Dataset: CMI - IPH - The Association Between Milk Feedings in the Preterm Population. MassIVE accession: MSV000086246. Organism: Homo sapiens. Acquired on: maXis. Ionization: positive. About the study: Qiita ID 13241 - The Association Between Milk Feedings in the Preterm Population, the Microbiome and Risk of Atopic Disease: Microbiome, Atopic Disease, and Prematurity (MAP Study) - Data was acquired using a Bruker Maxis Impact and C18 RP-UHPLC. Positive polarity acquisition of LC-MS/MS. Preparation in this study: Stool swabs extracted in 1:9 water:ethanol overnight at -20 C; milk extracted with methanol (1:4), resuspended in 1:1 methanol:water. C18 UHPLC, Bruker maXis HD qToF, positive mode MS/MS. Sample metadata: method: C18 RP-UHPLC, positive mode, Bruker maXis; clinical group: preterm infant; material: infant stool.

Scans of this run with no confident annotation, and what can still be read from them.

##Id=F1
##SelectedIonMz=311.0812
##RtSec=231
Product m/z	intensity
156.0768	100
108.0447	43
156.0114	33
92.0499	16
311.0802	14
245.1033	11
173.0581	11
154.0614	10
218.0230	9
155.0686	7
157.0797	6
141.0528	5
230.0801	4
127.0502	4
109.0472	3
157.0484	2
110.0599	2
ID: [M+H]+ of C12H14N4O4S, probably Sulfadimethoxine, COc1cc(NS(=O)(=O)c2ccc(N)cc2)nc(OC)n1. Class: Benzene and substituted derivatives.
Structure candidates for C12H14N4O4S [M+H]+, most likely first: Sulfadimethoxine, COc1cc(NS(=O)(=O)c2ccc(N)cc2)nc(OC)n1 79%; sulphamoprine, COc1cc(OC)nc(NS(=O)(=O)c2ccc(N)cc2)n1 9%; Sulfadoxine, COc1ncnc(NS(=O)(=O)c2ccc(N)cc2)c1OC 5%; something else 7%
Peak formulas, by exact mass: m/z 92.0499 C6H6N+ (*c1ccc(N)cc1); m/z 108.0447 C6H6NO+; m/z 154.0614 C6H8N3O2+ (*Nc1cc(OC)nc(OC)n1); m/z 156.0114 C6H6NO2S+ (*S(=O)(=O)c1ccc(N)cc1); m/z 156.0768 C6H10N3O2+ (*Nc1cc(OC)nc(OC)n1); m/z 173.0581 C9H7N3O+•; m/z 218.0230 C6H8N3O4S+ (*S(=O)(=O)Nc1cc(OC)nc(OC)n1); m/z 245.1033 C12H13N4O2+ loss of H2O2S; m/z 311.0802 precursor

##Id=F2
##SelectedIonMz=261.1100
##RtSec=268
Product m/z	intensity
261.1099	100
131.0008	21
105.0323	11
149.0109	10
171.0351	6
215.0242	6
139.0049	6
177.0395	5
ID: Composition C13H18NaO4+; not identified further. This ion alone may not settle the call.

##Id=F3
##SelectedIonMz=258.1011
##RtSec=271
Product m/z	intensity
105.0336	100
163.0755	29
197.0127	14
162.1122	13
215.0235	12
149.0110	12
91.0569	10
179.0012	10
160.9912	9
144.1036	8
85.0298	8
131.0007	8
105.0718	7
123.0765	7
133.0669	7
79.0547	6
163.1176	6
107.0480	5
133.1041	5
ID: Small ions: 144.1036 C7H14NO2+, 85.0298 C4H5O2+, 79.0547 C6H7+. Formula candidates: C11H17ClN3O2+ (53% of fragment height).

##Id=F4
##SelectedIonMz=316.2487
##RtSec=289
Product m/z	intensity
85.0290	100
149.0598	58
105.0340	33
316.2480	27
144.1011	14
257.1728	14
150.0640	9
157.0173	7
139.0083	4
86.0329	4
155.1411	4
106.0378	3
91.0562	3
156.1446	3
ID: Ion formula probably C17H34NO4+.
Peak formulas, by exact mass: m/z 85.0290 C4H5O2+; m/z 105.0340 C7H5O+; m/z 149.0598 C9H9O2+; m/z 316.2480 precursor

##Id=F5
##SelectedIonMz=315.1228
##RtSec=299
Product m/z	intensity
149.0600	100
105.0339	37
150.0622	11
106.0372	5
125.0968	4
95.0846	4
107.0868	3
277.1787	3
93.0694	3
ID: [M+H]+ of C18H18O5, probably Diethylene glycol dibenzoate, O=C(OCCOCCOC(=O)c1ccccc1)c1ccccc1.
Structure candidates for C18H18O5 [M+H]+, most likely first: Diethylene glycol dibenzoate, O=C(OCCOCCOC(=O)c1ccccc1)c1ccccc1 84%; something else 16%
Peak formulas, by exact mass: m/z 95.0846 C7H11+; m/z 105.0339 C7H5O+ benzoyl; m/z 125.0968 C8H13O+; m/z 149.0600 C9H9O2+ (*CCOC(=O)c1ccccc1)

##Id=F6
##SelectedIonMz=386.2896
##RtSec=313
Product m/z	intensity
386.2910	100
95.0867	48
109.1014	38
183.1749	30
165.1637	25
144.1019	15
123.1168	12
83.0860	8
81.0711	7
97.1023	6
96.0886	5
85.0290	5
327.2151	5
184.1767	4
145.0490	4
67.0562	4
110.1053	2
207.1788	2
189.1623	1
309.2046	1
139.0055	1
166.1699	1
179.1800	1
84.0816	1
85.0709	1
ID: Likely formula C21H39NO5 ([M+H]+, ion C21H40NO5+).
Peak formulas, by exact mass: m/z 81.0711 C6H9+; m/z 83.0860 C6H11+; m/z 85.0290 C4H5O2+; m/z 95.0867 C7H11+; m/z 97.1023 C7H13+; m/z 109.1014 C8H13+; m/z 123.1168 C9H15+; m/z 144.1019 C7H14NO2+; m/z 145.0490 C6H9O4+; m/z 165.1637 C12H21+; m/z 183.1749 C12H23O+; m/z 386.2910 precursor

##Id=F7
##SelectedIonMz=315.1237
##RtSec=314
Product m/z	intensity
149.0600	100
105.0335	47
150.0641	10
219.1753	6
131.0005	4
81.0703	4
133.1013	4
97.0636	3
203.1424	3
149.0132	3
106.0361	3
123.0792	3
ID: [M+H]+ of C18H18O5, probably Diethylene glycol dibenzoate, O=C(OCCOCCOC(=O)c1ccccc1)c1ccccc1.
Structure candidates for C18H18O5 [M+H]+, most likely first: Diethylene glycol dibenzoate, O=C(OCCOCCOC(=O)c1ccccc1)c1ccccc1 83%; something else 17%
Peak formulas, by exact mass: m/z 81.0703 C6H9+; m/z 105.0335 C7H5O+ benzoyl; m/z 149.0600 C9H9O2+ (*CCOC(=O)c1ccccc1)

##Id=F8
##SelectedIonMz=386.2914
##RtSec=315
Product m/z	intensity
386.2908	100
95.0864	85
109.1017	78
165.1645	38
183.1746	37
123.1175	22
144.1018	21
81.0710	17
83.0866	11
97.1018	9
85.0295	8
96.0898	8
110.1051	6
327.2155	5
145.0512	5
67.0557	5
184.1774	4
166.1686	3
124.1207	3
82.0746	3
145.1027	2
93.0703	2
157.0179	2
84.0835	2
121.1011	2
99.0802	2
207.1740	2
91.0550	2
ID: Likely formula C21H39NO5 ([M+H]+, ion C21H40NO5+).
Peak formulas, by exact mass: m/z 67.0557 C5H7+; m/z 81.0710 C6H9+; m/z 83.0866 C6H11+; m/z 85.0295 C4H5O2+; m/z 95.0864 C7H11+; m/z 97.1018 C7H13+; m/z 109.1017 C8H13+; m/z 123.1175 C9H15+; m/z 144.1018 C7H14NO2+; m/z 145.0512 C6H9O4+; m/z 165.1645 C12H21+; m/z 183.1746 C12H23O+; m/z 327.2155 C18H31O5+ loss of C3H9N; m/z 386.2908 precursor

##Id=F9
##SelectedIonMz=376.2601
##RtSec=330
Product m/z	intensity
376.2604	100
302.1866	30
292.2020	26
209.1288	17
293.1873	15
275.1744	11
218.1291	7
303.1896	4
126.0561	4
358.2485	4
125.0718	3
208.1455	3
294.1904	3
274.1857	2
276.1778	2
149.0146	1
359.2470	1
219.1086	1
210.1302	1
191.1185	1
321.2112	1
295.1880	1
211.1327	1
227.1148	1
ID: [M+H]+ of C21H33N3O3, probably CC(C)(C)C(=O)Nc1cc(NC(=O)C(C)(C)C)cc(NC(=O)C(C)(C)C)c1. Class: Benzene and substituted derivatives.
Structure candidates for C21H33N3O3 [M+H]+, most likely first: CC(C)(C)C(=O)Nc1cc(NC(=O)C(C)(C)C)cc(NC(=O)C(C)(C)C)c1 70%; something else 30%
Peak formulas, by exact mass: m/z 125.0718 C6H9N2O+; m/z 126.0561 C6H8NO2+; m/z 208.1455 C11H18N3O+; m/z 209.1288 C11H17N2O2+; m/z 218.1291 C12H16N3O+; m/z 275.1744 C16H23N2O2+ (*c1cc(NC(=O)C(C)(C)C)cc(NC(=O)C(C)(C)C)c1); m/z 292.2020 C16H26N3O2+ (*Nc1cc(NC(=O)C(C)(C)C)cc(NC(=O)C(C)(C)C)c1); m/z 293.1873 C16H25N2O3+ loss of C5H9N; m/z 302.1866 C17H24N3O2+ loss of C4H10O; m/z 358.2485 C21H32N3O2+ loss of H2O; m/z 376.2604 precursor

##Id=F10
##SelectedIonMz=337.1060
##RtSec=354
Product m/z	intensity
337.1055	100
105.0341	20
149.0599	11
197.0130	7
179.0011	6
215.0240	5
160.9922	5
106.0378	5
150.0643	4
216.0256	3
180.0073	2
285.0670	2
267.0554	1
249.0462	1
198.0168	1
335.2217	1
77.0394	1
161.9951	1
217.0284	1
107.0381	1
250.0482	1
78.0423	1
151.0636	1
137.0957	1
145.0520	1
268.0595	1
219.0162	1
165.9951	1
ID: [M+Na]+ of C18H18O5, probably Diethylene glycol dibenzoate, O=C(OCCOCCOC(=O)c1ccccc1)c1ccccc1.

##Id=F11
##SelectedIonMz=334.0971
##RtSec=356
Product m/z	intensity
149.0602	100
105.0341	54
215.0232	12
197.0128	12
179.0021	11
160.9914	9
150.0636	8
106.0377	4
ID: Formula candidates: C15H17N3O4P+ (97% of fragment height).

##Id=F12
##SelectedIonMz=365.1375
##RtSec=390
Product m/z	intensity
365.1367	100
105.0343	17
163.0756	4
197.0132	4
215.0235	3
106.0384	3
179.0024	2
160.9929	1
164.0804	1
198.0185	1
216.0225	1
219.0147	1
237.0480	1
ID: Tentatively Di(propylene glycol) dibenzoate, CC(COCC(C)OC(=O)c1ccccc1)OC(=O)c1ccccc1 (C20H22O5, [M+Na]+). Class: Benzene and substituted derivatives.
Structure candidates for C20H22O5 [M+Na]+, most likely first: Di(propylene glycol) dibenzoate, CC(COCC(C)OC(=O)c1ccccc1)OC(=O)c1ccccc1 55%; 2-(2-benzoyloxypropoxy)propyl benzoate, CC(COC(=O)c1ccccc1)OCC(C)OC(=O)c1ccccc1 16%; 2-(1-benzoyloxypropan-2-yloxy)propyl benzoate, CC(COC(=O)c1ccccc1)OC(C)COC(=O)c1ccccc1 7%; something else 22%
Peak formulas, by exact mass: m/z 105.0343 C7H5O+; m/z 163.0756 C10H11O2+; m/z 365.1367 precursor

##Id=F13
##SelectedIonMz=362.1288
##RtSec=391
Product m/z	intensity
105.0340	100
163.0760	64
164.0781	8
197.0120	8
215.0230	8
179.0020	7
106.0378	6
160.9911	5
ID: Formula candidates: C18H21ClN3O3+ (92% of fragment height).

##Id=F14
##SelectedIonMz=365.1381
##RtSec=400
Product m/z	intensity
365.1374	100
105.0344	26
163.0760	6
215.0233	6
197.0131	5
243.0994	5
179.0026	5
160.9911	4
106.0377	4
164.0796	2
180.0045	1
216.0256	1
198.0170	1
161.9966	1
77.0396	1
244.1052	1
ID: Tentatively Di(propylene glycol) dibenzoate, CC(COCC(C)OC(=O)c1ccccc1)OC(=O)c1ccccc1 (C20H22O5, [M+Na]+). Class: Benzene and substituted derivatives.
Structure candidates for C20H22O5 [M+Na]+, most likely first: Di(propylene glycol) dibenzoate, CC(COCC(C)OC(=O)c1ccccc1)OC(=O)c1ccccc1 55%; 2-(2-benzoyloxypropoxy)propyl benzoate, CC(COC(=O)c1ccccc1)OCC(C)OC(=O)c1ccccc1 16%; 2-(1-benzoyloxypropan-2-yloxy)propyl benzoate, CC(COC(=O)c1ccccc1)OC(C)COC(=O)c1ccccc1 7%; something else 22%
Peak formulas, by exact mass: m/z 105.0344 C7H5O+; m/z 163.0760 C10H11O2+; m/z 243.0994 C13H16NaO3+; m/z 365.1374 precursor

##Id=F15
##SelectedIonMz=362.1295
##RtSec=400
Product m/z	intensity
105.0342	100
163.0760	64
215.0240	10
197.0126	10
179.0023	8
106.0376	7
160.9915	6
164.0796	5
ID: Unassigned.

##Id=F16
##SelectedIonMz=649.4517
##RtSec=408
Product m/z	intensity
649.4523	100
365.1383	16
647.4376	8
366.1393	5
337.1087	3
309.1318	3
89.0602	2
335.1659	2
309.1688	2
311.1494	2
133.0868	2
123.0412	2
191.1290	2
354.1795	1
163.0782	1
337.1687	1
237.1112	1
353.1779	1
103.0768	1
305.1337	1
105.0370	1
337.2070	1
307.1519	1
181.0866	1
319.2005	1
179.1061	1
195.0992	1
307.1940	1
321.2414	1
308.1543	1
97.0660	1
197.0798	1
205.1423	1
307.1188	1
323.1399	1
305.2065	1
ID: Small ions: 103.0768 C5H11O2+, 89.0602 C4H9O2+.
